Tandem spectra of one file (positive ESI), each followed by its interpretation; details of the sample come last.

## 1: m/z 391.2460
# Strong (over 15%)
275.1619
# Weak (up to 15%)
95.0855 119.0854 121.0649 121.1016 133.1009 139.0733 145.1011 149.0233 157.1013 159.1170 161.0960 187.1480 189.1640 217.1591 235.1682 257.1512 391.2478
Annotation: Tentatively CCCCCC(=O)OC1C=C(CO)C(O)(CO)C2(C)CCCC(C)(C)C12 (C21H36O5, [M+Na]+). Elutes at 10.0 min.
Peak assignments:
m/z 95.0855 C7H11+
m/z 119.0854 C9H11+
m/z 121.0649 C8H9O+
m/z 121.1016 C9H13+
m/z 161.0960 C11H13O+
m/z 217.1591 C15H21O+
m/z 257.1512 C15H22NaO2+
m/z 275.1619 C15H24NaO3+
m/z 391.2478 C21H36NaO5+ (precursor)
Structure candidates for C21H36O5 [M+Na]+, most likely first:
CCCCCC(=O)OC1C=C(CO)C(O)(CO)C2(C)CCCC(C)(C)C12, p=0.61
CCCCCC(=O)OC1C=C(C)C(O)(CO)C2(C)C(O)CCC(C)(C)C12 (in silico), p=0.04
other, p=0.35

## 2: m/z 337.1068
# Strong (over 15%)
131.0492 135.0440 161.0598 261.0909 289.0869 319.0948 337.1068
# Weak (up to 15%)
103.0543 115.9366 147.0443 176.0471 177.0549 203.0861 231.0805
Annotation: Tentatively Hinokinin, O=C1OCC(Cc2ccc3c(c2)OCO3)C1Cc1ccc2c(c1)OCO2 (C20H18O6, [M+H-H2O]+). Class: Furanoid lignans. Elutes at 9.5 min.
Peak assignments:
m/z 103.0543 C8H7+
m/z 131.0492 C9H7O+
m/z 135.0440 C8H7O2+
m/z 147.0443 C9H7O2+
m/z 161.0598 C10H9O2+
m/z 177.0549 C10H9O3+
m/z 203.0861 C16H11+
m/z 231.0805 C17H11O+
m/z 261.0909 C18H13O2+ (C2H4O3 lost)
m/z 289.0869 C19H13O3+ (CH4O2 lost)
m/z 337.1068 C20H17O5+ (precursor)
Structure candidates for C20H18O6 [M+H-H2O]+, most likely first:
Hinokinin, O=C1OCC(Cc2ccc3c(c2)OCO3)C1Cc1ccc2c(c1)OCO2, p=0.63
other, p=0.37

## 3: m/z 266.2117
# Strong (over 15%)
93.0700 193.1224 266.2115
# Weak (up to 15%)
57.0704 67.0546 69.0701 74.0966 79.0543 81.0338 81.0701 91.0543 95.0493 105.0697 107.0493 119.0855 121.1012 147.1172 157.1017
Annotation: Ion C16H28NO2+, likely [M+H]+ of C16H27NO2; structure open. Elutes at 8.4 min.
Peak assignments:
m/z 57.0704 C4H9+
m/z 67.0546 C5H7+
m/z 69.0701 C5H9+
m/z 74.0966 C4H12N+
m/z 79.0543 C6H7+
m/z 81.0338 C5H5O+
m/z 81.0701 C6H9+
m/z 91.0543 C7H7+
m/z 93.0700 C7H9+
m/z 95.0493 C6H7O+
m/z 105.0697 C8H9+
m/z 107.0493 C7H7O+
m/z 119.0855 C9H11+
m/z 121.1012 C9H13+
m/z 147.1172 C11H15+
m/z 193.1224 C12H17O2+ (C4H11N lost)
m/z 266.2115 C16H28NO2+ (precursor)

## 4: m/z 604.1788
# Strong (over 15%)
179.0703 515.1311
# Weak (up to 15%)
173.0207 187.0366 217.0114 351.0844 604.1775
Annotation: Likely Amidepsine E, COc1cc(C)c(C(=O)Oc2cc(C)c(C(=O)Oc3cc(C)c(C(=O)NC(C)C(=O)O)c(O)c3)c(OC)c2)c(OC)c1 (C30H31NO11, [M+Na]+). Elutes at 9.8 min.
Peak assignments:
m/z 179.0703 C10H11O3+
m/z 187.0366 C9H8NaO3+
m/z 515.1311 C27H24NaO9+ (C3H7NO2 lost)
m/z 604.1775 C30H31NNaO11+ (precursor)
Structure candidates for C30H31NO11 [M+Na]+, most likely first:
Amidepsine E, COc1cc(C)c(C(=O)Oc2cc(C)c(C(=O)Oc3cc(C)c(C(=O)NC(C)C(=O)O)c(O)c3)c(OC)c2)c(OC)c1, p=0.75
other, p=0.25

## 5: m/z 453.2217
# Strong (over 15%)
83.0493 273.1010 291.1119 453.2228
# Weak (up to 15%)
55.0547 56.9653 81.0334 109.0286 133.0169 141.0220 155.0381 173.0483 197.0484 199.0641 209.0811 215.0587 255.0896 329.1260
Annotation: Fragments with one fitting formula: 109.0286 C6H5O2+, 83.0493 C5H7O+, 55.0547 C4H7+. Elutes at 8.6 min.

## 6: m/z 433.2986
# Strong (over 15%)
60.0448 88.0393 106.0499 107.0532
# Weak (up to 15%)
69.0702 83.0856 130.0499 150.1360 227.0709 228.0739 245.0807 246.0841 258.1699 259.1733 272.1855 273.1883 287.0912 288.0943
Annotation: Fragments with one fitting formula: 106.0499 C3H8NO3+, 88.0393 C3H6NO2+, 69.0702 C5H9+, 60.0448 C2H6NO+. Elutes at 10.7 min.

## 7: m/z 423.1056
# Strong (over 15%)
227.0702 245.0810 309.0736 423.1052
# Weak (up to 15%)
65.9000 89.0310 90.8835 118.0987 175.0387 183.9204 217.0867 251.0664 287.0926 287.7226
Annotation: Best ion formula, uncertain: C21H20NaO8+. Elutes at 8.8 min.
Peak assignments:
m/z 175.0387 C10H7O3+
m/z 217.0867 C13H13O3+
m/z 227.0702 C14H11O3+
m/z 245.0810 C14H13O4+
m/z 309.0736 C16H14NaO5+
m/z 423.1052 C21H20NaO8+ (precursor)

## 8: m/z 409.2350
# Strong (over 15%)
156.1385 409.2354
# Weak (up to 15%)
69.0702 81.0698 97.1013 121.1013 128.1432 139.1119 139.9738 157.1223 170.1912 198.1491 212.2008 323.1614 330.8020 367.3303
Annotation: Fragments with one fitting formula: 157.1223 C9H17O2+, 156.1385 C9H18NO+, 139.1119 C9H15O+, 128.1432 C8H18N+, 121.1013 C9H13+, 81.0698 C6H9+, 69.0702 C5H9+. Elutes at 9.8 min.

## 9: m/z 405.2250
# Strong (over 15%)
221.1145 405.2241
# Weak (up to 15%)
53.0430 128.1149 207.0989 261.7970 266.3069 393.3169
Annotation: Best ion formula, uncertain: C21H34NaO6+. Elutes at 10.2 min.
Peak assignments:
m/z 207.0989 C10H16NaO3+
m/z 221.1145 C11H18NaO3+
m/z 405.2241 C21H34NaO6+ (precursor)
Structure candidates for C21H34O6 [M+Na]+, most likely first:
Dimeric dinactin, CCC1CC2CCC(O2)C(C)C(=O)OC(C)CC2CCC(O2)C(C)C(=O)O1, p=0.42
other, p=0.58

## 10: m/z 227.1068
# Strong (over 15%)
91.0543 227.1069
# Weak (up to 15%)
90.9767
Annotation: Ion C15H15O2+, likely [M+H]+ of C15H14O2; structure open. Elutes at 9.7 min.
Peak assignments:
m/z 91.0543 C7H7+
m/z 227.1069 C15H15O2+ (precursor)
Structure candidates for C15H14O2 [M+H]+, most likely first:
1-(4-phenylmethoxyphenyl)ethanone, CC(=O)c1ccc(OCc2ccccc2)cc1, p=0.11
Benzyl phenylacetate, O=C(Cc1ccccc1)OCc1ccccc1, p=0.07
other, p=0.82

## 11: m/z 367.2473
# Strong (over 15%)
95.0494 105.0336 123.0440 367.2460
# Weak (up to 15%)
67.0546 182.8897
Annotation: Best ion formula, uncertain: C21H35O5+. Elutes at 9.0 min.
Peak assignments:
m/z 95.0494 C6H7O+
m/z 105.0336 C7H5O+
m/z 123.0440 C7H7O2+
m/z 367.2460 C21H35O5+ (precursor)
Structure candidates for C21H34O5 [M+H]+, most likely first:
[1,2-diethoxy-1-(2-ethylhexoxy)ethyl] benzoate, CCCCC(CC)COC(COCC)(OCC)OC(=O)c1ccccc1, p=0.23
1-[1-[2-(2-ethylhexoxy)ethoxy]ethoxy]ethyl benzoate, CCCCC(CC)COCCOC(C)OC(C)OC(=O)c1ccccc1, p=0.04
1-[1-[1-(2-ethylhexoxy)ethoxy]ethoxy]ethyl benzoate, CCCCC(CC)COC(C)OC(C)OC(C)OC(=O)c1ccccc1, p=0.03
other, p=0.70

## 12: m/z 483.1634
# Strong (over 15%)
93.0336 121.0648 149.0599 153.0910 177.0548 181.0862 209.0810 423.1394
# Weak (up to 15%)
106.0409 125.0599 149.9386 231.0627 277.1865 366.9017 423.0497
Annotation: Ion C24H28NaO9+, likely [M+Na]+ of C24H28O9; structure open. A better scan would help confirm this. Elutes at 8.2 min.
Peak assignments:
m/z 93.0336 C6H5O+
m/z 121.0648 C8H9O+
m/z 125.0599 C7H9O2+
m/z 149.0599 C9H9O2+
m/z 153.0910 C9H13O2+
m/z 177.0548 C10H9O3+
m/z 181.0862 C10H13O3+
m/z 209.0810 C11H13O4+
m/z 231.0627 C11H12NaO4+

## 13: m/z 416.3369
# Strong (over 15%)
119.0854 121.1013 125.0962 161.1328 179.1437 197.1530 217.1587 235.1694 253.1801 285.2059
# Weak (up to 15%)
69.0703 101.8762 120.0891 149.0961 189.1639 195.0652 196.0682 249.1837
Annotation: Formula candidates: C23H46NO5+ 0.66. Assuming C23H46NO5+: assigned ions: 285.2059 C16H29O4+, 217.1587 C15H21O+, 197.1530 C12H21O2+, 189.1639 C14H21+, 179.1437 C12H19O+, 161.1328 C12H17+, 149.0961 C10H13O+, 125.0962 C8H13O+, 121.1013 C9H13+, 119.0854 C9H11+, 69.0703 C5H9+. Elutes at 9.9 min.

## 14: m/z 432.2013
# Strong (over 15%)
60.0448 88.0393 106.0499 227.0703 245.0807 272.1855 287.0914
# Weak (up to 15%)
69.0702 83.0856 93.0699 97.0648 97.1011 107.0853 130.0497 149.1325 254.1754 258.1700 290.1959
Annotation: Best ion formula, uncertain: C23H30NO7+. Elutes at 10.7 min.
Peak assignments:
m/z 60.0448 C2H6NO+
m/z 69.0702 C5H9+
m/z 83.0856 C6H11+
m/z 88.0393 C3H6NO2+
m/z 106.0499 C3H8NO3+
m/z 130.0497 C5H8NO3+
m/z 149.1325 C11H17+
m/z 227.0703 C14H11O3+
m/z 245.0807 C14H13O4+
m/z 258.1700 C13H24NO4+
m/z 287.0914 C16H15O5+

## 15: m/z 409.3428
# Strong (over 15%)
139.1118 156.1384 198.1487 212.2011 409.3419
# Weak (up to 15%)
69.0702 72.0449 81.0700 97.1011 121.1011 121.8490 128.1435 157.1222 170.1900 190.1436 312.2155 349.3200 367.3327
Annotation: Best ion formula, uncertain: C24H45N2O3+. Elutes at 9.5 min.
Peak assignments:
m/z 69.0702 C5H9+
m/z 81.0700 C6H9+
m/z 121.1011 C9H13+
m/z 128.1435 C8H18N+
m/z 139.1118 C9H15O+
m/z 156.1384 C9H18NO+
m/z 157.1222 C9H17O2+
m/z 170.1900 C11H24N+
m/z 198.1487 C11H20NO2+
m/z 212.2011 C13H26NO+
m/z 349.3200 C22H41N2O+ (C2H4O2 lost)
m/z 409.3419 C24H45N2O3+ (precursor)

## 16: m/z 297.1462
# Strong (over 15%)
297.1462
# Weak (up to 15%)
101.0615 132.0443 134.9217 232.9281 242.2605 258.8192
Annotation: Composition C17H22NaO3+; not identified further. Another ion of the same compound would help confirm this. Elutes at 8.7 min.

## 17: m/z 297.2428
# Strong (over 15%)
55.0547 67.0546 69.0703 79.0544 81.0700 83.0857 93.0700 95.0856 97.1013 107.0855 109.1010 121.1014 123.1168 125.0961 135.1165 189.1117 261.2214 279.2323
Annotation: Tentatively the lipid FA 18:1;O2 (C18H34O4, [M+H-H2O]+). Elutes at 9.7 min.
Peak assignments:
m/z 55.0547 C4H7+
m/z 67.0546 C5H7+
m/z 69.0703 C5H9+
m/z 79.0544 C6H7+
m/z 81.0700 C6H9+
m/z 83.0857 C6H11+
m/z 93.0700 C7H9+
m/z 95.0856 C7H11+
m/z 97.1013 C7H13+
m/z 107.0855 C8H11+
m/z 109.1010 C8H13+
m/z 121.1014 C9H13+
m/z 123.1168 C9H15+
m/z 125.0961 C8H13O+
m/z 135.1165 C10H15+
m/z 261.2214 C18H29O+ (2 H2O lost)
m/z 279.2323 C18H31O2+ (H2O lost)

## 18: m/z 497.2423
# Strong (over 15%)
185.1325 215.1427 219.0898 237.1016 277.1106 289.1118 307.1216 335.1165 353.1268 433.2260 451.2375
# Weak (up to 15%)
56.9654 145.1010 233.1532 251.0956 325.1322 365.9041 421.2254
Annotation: Formula candidates: C23H37N4O6S+ 0.13. Neutral losses: CH2O2 to 451.2375, CH2O2 + H2O to 433.2260. Fragments with one fitting formula: 145.1010 C11H13+. Elutes at 10.2 min.

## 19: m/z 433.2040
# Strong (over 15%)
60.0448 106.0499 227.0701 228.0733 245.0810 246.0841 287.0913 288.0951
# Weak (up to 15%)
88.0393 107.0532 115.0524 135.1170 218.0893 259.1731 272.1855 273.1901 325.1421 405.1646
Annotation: Fragments with one fitting formula: 106.0499 C3H8NO3+, 88.0393 C3H6NO2+, 60.0448 C2H6NO+. Elutes at 10.7 min.

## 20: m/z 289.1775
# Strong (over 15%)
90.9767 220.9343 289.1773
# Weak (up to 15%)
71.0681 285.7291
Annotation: Best ion formula, uncertain: C16H26NaO3+. Another ion of the same compound would help confirm this. Much of the strong signal is not assigned to this ion. Elutes at 10.5 min.

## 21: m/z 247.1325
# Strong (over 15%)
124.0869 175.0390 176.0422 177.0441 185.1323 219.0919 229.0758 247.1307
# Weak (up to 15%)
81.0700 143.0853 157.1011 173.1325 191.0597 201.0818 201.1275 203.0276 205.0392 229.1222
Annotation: Composition C15H19O3+; not identified further. Another ion of the same compound would help confirm this. Elutes at 10.7 min.

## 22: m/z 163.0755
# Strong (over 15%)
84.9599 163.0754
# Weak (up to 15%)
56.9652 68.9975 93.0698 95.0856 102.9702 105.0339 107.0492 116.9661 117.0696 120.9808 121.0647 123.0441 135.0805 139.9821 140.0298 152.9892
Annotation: Best ion formula, uncertain: C10H11O2+. Elutes at 9.0 min.

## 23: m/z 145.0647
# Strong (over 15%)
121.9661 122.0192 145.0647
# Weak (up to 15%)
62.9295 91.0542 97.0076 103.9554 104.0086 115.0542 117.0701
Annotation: Best ion formula, uncertain: C10H9O+. Possibly formed in the source. Elutes at 10.7 min.

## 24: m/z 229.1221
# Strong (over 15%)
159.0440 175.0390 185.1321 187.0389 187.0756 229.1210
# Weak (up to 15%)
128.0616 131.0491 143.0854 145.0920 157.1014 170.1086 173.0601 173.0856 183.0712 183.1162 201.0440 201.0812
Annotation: Composition C15H17O2+; not identified further. Elutes at 10.7 min.

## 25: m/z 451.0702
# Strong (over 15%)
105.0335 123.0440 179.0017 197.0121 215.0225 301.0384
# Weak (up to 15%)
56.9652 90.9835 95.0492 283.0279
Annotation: Formula candidates: C20H21O8P2+ 0.80. The first would be C20H20O8P2 as [M+H]+. Assuming C20H21O8P2+: fragments: 301.0384 C12H15O5P2+, 283.0279 C12H13O4P2+, 215.0225 C5H13O5P2+, 197.0121 C5H11O4P2+, 179.0017 C5H9O3P2+, 123.0440 C7H7O2+, 105.0335 C7H5O+, 95.0492 C6H7O+. Elutes at 8.9 min.

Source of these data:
Instrument: Q Exactive
Preparation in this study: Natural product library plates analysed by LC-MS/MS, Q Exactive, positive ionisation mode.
Sample metadata: material: natural product library plate; method: Q Exactive, positive mode
Project: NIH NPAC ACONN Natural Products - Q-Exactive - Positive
Keywords: Natural Products
